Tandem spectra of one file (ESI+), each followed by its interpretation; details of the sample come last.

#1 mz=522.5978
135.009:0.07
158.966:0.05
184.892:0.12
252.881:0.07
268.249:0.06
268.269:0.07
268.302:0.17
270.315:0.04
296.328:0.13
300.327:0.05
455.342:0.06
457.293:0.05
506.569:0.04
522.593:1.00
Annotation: Tentative composition C36H76N+. A better scan would help confirm this. Observed at 8.6 min.

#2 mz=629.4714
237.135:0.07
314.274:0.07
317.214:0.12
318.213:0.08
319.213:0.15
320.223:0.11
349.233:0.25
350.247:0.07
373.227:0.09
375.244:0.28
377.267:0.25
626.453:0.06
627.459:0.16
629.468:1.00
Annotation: Composition C37H66NaO6+; not identified further. Likely class: Glycerolipids. A better scan would help confirm this. Observed at 9.2 min.
Peak formulas, by exact mass: 237.135: C10H21O6+ | 319.213: C16H31O6+ | 349.233: C19H34NaO4+ | 629.468: C37H66NaO6+ precursor

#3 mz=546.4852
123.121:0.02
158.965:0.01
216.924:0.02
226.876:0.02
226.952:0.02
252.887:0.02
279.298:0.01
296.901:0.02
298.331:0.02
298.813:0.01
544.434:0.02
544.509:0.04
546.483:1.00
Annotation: Tentative composition C33H65NNaO3+. A better scan would help confirm this. Observed at 9.1 min.

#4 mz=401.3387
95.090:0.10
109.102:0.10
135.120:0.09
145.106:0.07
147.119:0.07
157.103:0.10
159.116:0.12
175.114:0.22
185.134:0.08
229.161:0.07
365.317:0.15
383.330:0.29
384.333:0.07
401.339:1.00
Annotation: Composition C27H45O2+; not identified further. Observed at 8.0 min.

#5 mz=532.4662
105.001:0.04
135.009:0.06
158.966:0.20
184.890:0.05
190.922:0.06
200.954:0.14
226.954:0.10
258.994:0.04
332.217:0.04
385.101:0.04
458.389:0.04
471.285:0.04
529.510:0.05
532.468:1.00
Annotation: Tentative composition C34H62NO3+. A better scan would help confirm this. Observed at 8.9 min.

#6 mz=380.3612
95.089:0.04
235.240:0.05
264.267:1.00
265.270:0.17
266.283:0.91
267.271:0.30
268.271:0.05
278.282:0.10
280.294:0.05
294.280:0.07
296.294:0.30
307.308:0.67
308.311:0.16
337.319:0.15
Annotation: Formula candidates: C23H46N3O+, score 0.42. Observed at 6.1 min.

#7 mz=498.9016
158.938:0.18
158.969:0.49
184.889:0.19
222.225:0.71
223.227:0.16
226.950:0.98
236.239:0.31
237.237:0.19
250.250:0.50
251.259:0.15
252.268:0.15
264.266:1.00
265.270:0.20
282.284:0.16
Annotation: Reads as inorganic or metal-containing ion. A better scan would help confirm this. Observed at 8.7 min.

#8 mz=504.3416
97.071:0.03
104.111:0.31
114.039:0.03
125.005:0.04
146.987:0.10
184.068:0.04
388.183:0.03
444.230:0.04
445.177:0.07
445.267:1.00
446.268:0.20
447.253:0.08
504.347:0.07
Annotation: Tentatively the lipid LPC O-16:0 (C24H52NO6P, [M+Na]+). A better scan would help confirm this. Observed at 6.0 min.
Peak formulas, by exact mass: 445.267: C21H43NaO6P+ (loss of C3H9N) | 504.347: C24H52NNaO6P+ precursor

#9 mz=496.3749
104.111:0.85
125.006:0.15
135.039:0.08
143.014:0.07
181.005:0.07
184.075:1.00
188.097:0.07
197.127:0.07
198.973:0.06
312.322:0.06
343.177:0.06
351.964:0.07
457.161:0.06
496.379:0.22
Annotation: Tentative composition C25H55NO6P+. Observed at 6.3 min.

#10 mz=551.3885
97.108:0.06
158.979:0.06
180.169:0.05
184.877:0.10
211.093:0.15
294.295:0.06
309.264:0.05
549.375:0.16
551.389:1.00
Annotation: Tentative composition C30H56NaO7+. A better scan would help confirm this. Observed at 8.1 min.

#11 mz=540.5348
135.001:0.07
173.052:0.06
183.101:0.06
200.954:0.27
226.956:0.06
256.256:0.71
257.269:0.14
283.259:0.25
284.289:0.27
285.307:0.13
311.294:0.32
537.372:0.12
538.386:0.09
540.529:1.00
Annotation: Tentative composition C34H70NO3+. A better scan would help confirm this. Some main peaks are unassigned, so the spectrum may be mixed. Observed at 7.8 min.

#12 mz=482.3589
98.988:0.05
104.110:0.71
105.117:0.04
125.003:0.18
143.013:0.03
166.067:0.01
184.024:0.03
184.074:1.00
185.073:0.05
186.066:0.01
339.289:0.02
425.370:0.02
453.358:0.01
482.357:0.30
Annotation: Composition C24H53NO6P+; not identified further. Observed at 6.0 min.

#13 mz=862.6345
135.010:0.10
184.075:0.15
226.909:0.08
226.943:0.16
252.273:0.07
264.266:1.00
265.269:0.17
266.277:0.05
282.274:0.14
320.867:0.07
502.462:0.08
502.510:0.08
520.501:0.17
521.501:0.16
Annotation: Probably PC 42:6, C50H88NO8P, as [M+H]+. A better scan would help confirm this. Observed at 8.3 min.
Peak formulas, by exact mass: 184.075: C12H10NO+ | 264.266: C18H34N+ | 502.462: C33H60NO2+

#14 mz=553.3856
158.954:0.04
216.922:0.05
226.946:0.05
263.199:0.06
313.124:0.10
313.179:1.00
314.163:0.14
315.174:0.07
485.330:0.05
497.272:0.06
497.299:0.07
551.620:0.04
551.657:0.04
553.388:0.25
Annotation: Tentatively vitamin e succinate, Cc1c(C)c2c(c(C)c1OC(=O)CCC(=O)O)CCC(C)(CCCC(C)CCCC(C)CCCC(C)C)O2 or a related isomer (C33H54O5, [M+Na]+). Observed at 8.8 min.
Structure candidates for C33H54O5 [M+Na]+, most likely first: vitamin e succinate, Cc1c(C)c2c(c(C)c1OC(=O)CCC(=O)O)CCC(C)(CCCC(C)CCCC(C)CCCC(C)C)O2 0.34 | other 0.66

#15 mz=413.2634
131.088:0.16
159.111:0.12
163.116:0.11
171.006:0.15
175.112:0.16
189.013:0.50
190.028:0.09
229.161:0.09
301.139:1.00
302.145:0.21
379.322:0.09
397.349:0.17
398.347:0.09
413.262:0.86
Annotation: Tentatively Diisooctyl phthalate, CC(C)CCCCCOC(=O)c1ccccc1C(=O)OCCCCCC(C)C or a related isomer (C24H38O4, [M+Na]+). Observed at 8.2 min.

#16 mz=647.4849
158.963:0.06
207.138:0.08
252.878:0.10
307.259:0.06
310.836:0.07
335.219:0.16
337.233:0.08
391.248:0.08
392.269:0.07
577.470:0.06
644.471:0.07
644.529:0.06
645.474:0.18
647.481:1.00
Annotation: Composition C37H68NaO7+; not identified further. A better scan would help confirm this. Observed at 8.7 min.

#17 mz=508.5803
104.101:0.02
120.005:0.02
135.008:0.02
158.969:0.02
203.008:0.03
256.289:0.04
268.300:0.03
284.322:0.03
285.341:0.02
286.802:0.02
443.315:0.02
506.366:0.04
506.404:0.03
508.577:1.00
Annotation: Tentative composition C35H74N+. A better scan would help confirm this. Observed at 8.5 min.

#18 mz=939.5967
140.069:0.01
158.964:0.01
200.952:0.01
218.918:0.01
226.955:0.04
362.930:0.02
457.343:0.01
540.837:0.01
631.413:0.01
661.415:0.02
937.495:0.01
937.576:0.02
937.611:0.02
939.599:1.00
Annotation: Tentative composition C51H88O13P+. A better scan would help confirm this. Observed at 8.6 min.

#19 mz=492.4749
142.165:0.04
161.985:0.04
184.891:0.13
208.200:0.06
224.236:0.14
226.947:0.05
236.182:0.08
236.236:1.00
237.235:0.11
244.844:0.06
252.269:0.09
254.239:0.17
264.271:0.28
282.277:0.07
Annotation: Tentatively the lipid Cer 32:1;O2 (C32H63NO3, [M+H-H2O]+). This ion alone may not settle the call. Observed at 8.9 min.
Peak formulas, by exact mass: 224.236: C15H30N+ | 236.236: C16H30N+ | 252.269: C17H34N+ | 282.277: C18H36NO+

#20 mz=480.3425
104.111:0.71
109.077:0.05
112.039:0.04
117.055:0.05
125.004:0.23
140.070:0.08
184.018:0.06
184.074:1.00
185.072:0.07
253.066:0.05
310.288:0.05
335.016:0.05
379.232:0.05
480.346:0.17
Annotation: Ion C24H51NO6P+, likely [M+H]+ of C24H50NO6P; structure open. Likely class: Glycerophospholipids. Observed at 5.7 min.
Peak formulas, by exact mass: 112.039: C5H6NO2+ | 117.055: C5H9O3+ | 140.070: C7H10NO2+ | 480.346: C24H51NO6P+ precursor

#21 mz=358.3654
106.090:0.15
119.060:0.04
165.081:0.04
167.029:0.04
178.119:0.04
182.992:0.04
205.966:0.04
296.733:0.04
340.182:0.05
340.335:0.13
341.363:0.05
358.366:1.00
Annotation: Composition C22H48NO2+; not identified further. A better scan would help confirm this. Observed at 6.1 min.

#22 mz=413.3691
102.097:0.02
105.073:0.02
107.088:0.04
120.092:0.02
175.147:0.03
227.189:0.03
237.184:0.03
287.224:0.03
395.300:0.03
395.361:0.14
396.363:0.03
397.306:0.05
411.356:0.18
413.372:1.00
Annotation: Formula candidates: C24H49N2O3+, score 0.30. Mass differences fit H2O to 395.361. Observed at 5.8 min.

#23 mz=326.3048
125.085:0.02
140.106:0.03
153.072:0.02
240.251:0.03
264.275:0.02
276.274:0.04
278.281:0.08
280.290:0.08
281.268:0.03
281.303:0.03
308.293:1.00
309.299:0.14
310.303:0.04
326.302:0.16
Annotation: Composition C20H40NO2+; not identified further. A better scan would help confirm this. Observed at 5.3 min.
Peak formulas, by exact mass: 308.293: C20H38NO+ (loss of H2O) | 326.302: C20H40NO2+ precursor

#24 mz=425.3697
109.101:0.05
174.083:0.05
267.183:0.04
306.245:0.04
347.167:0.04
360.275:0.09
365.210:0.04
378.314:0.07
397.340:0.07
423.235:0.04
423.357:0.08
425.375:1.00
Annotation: Tentative composition C25H49N2O3+. A better scan would help confirm this. Observed at 5.5 min.

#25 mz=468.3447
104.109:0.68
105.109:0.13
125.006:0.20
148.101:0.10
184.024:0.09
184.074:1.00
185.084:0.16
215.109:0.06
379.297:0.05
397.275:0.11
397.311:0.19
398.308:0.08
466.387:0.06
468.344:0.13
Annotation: Ion C23H51NO6P+, likely [M+H]+ of C23H50NO6P; structure open. Observed at 5.8 min.

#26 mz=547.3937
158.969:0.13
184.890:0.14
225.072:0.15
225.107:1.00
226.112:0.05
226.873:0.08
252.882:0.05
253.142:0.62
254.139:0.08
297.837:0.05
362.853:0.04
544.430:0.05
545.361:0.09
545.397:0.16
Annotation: Tentative composition C33H55O6+. A better scan would help confirm this. Some main peaks are unassigned, so the spectrum may be mixed. Observed at 8.7 min.

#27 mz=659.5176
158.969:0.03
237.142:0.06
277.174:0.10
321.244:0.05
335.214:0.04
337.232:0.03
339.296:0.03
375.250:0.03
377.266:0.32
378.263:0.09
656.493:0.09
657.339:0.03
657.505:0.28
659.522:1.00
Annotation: Tentative composition C39H72NaO6+. A better scan would help confirm this. Observed at 9.2 min.

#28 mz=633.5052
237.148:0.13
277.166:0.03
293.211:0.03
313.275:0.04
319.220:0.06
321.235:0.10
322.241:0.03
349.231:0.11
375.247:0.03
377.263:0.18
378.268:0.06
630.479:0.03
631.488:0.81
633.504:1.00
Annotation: Tentative composition C39H69O6+. A better scan would help confirm this. Observed at 9.2 min.

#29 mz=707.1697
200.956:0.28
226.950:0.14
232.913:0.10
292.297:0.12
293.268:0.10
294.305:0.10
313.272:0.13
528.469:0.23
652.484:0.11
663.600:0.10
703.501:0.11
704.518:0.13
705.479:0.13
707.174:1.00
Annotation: Reads as siloxane background ion. A better scan would help confirm this. Observed at 8.5 min.

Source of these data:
Source given for the study: animalia
Mass spectrometer: maXis
Preparation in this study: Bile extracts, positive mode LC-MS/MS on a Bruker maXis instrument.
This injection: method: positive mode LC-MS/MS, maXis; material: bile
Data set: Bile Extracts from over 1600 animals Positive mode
Keywords: Bile Acids, Animals, Bile Salts
